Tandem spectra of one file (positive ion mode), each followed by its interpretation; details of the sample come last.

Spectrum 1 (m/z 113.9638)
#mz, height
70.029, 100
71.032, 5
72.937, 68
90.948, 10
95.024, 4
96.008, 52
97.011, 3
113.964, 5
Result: Likely iron adduct ion: FeC2H4NO+. A better scan would help confirm this. RT = 211 s

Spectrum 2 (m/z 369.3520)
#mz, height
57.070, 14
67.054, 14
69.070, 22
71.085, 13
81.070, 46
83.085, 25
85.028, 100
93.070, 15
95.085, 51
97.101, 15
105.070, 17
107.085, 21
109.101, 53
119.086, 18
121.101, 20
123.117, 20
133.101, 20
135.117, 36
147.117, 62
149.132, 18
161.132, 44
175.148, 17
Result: The ion is C27H45+. Likely class: Steroids and steroid derivatives. RT = 213 s.
Peak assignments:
- m/z 57.070 C4H9+
- m/z 67.054 C5H7+
- m/z 69.070 C5H9+
- m/z 71.085 C5H11+
- m/z 81.070 C6H9+
- m/z 83.085 C6H11+
- m/z 93.070 C7H9+
- m/z 95.085 C7H11+
- m/z 97.101 C7H13+
- m/z 105.070 C8H9+
- m/z 107.085 C8H11+
- m/z 109.101 C8H13+
- m/z 119.086 C9H11+
- m/z 121.101 C9H13+
- m/z 123.117 C9H15+
- m/z 133.101 C10H13+
- m/z 135.117 C10H15+
- m/z 147.117 C11H15+
- m/z 149.132 C11H17+
- m/z 161.132 C12H17+
- m/z 175.148 C13H19+
Possible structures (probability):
- Cholestan-3-One, CC(C)CCCC(C)C1CCC2C3CCC4CC(=O)CCC4(C)C3CCC12C as [M+H-H2O]+ (0.18)
- 5-beta-cholestan-3-beta,6-beta-diol, CC(C)CCCC(C)C1CCC2C3CC(O)C4CC(O)CCC4(C)C3CCC12C as [M+H-2H2O]+ (0.07)
- 5beta-cholestane-3alpha,7alpha-diol, CC(C)CCCC(C)C1CCC2C3C(O)CC4CC(O)CCC4(C)C3CCC12C as [M+H-2H2O]+ (0.06)
- 5alpha-Hydroxycholesterol, CC(C)CCCC(C)C1CCC2C3CCC4(O)CC(O)CCC4(C)C3CCC12C as [M+H-2H2O]+ (0.06)
- CC(C)CCCC(C)C1CCC2C3CCC4CC(O)CC(O)C4(C)C3CCC12C as [M+H-2H2O]+ (0.05)
- something else (0.58)

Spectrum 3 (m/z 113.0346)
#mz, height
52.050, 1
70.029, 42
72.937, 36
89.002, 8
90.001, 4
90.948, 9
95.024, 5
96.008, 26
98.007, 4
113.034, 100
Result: Likely Uracil, O=c1cc[nH]c(=O)[nH]1 (C4H4N2O2, [M+H]+). RT = 229 s.
Peak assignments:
- m/z 70.029 C3H4NO+
- m/z 95.024 C4H3N2O+
- m/z 96.008 C4H2NO2+
- m/z 113.034 precursor
Possible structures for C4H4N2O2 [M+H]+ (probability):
- Uracil, O=c1cc[nH]c(=O)[nH]1 (0.76)
- something else (0.24)

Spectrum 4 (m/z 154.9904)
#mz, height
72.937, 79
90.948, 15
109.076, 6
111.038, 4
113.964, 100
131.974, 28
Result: Likely inorganic or metal-containing ion. RT = 252 s

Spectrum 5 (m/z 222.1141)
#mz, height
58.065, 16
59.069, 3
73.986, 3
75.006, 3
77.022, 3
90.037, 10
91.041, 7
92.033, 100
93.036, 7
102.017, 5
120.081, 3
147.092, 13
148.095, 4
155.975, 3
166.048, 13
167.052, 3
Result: The ion is C12H17N2S+. What was isolated is the M+1 isotope of that ion. RT = 253 s

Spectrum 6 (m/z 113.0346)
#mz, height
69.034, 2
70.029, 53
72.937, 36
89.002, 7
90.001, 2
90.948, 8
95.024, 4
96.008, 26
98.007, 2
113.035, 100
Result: Likely Uracil, O=c1cc[nH]c(=O)[nH]1 (C4H4N2O2, [M+H]+). RT = 261 s.
Peak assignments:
- m/z 70.029 C3H4NO+
- m/z 95.024 C4H3N2O+
- m/z 96.008 C4H2NO2+
- m/z 113.035 precursor
Possible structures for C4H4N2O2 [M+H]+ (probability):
- Uracil, O=c1cc[nH]c(=O)[nH]1 (0.76)
- something else (0.24)

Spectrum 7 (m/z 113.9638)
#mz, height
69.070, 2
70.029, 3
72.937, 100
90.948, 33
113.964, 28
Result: Likely iron adduct ion: FeC2H4NO+. RT = 274 s

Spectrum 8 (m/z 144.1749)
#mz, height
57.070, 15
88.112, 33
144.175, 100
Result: Ion C9H22N+, likely [M+H]+ of C9H21N; structure open. Likely class: Organonitrogen compounds. RT = 275 s.
Peak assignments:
- m/z 57.070 C4H9+
- m/z 88.112 C5H14N+
- m/z 144.175 precursor

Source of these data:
Species: Mus musculus
Preparation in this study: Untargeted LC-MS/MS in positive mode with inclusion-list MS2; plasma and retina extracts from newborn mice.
This injection: method: positive mode LC-MS/MS
Project: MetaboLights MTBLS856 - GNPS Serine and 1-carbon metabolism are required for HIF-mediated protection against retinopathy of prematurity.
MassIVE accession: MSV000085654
